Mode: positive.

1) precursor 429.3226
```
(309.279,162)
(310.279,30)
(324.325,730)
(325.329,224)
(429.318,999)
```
Ion formula probably C24H45O6+. May be an in-source fragment. It comes off at 8.3 min.

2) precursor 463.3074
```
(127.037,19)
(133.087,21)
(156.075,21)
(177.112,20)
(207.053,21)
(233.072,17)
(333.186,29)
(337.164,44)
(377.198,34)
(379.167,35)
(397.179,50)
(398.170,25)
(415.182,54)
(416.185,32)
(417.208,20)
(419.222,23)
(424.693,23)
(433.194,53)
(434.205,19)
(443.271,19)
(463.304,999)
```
Ion formula probably C25H44NaO6+. Another ion of the same compound would help confirm this. It comes off at 8.2 min.

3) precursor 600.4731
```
(117.091,61) <C6H13O2+>
(127.147,51) <C9H19+>
(133.086,999) <C6H13O3+>
(134.089,100)
(161.117,64) <C8H17O3+>
(169.194,331) <C12H25+>
(175.096,51) <C8H15O4+>
(177.111,838)
(178.112,110)
(213.219,326) <C14H29O+>
(214.223,63)
(221.138,206) <C10H21O5+>
(222.140,59)
(257.247,411) <C16H33O2+>
(258.251,97)
(265.163,103) <C12H25O6+>
(266.165,54)
(283.175,82) <C12H27O7+>
(301.273,190) <C18H37O3+>
(302.276,78)
(309.182,67)
(415.253,242) <C18H39O10+>
(416.257,62)
(451.365,68) <C24H51O7+>
(583.437,383) <C30H63O10+ (loss of NH3)>
(584.457,122)
(600.466,249) <C30H66NO10+ precursor>
```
[M+NH4]+ of C30H62O10; a weak lead is Polidocanol, CCCCCCCCCCCCOCCOCCOCCOCCOCCOCCOCCOCCOCCO or something close to it. Class: Organooxygen compounds. It comes off at 8.4 min.
Possible structures for C30H62O10 [M+NH4]+ (probability): 57% Polidocanol, CCCCCCCCCCCCOCCOCCOCCOCCOCCOCCOCCOCCOCCO | 43% something else

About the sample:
Source given for the study: Homo sapiens
Acquired on: maXis
Material: child mattress dust
Health: no asthma
Study: Mattress Dust
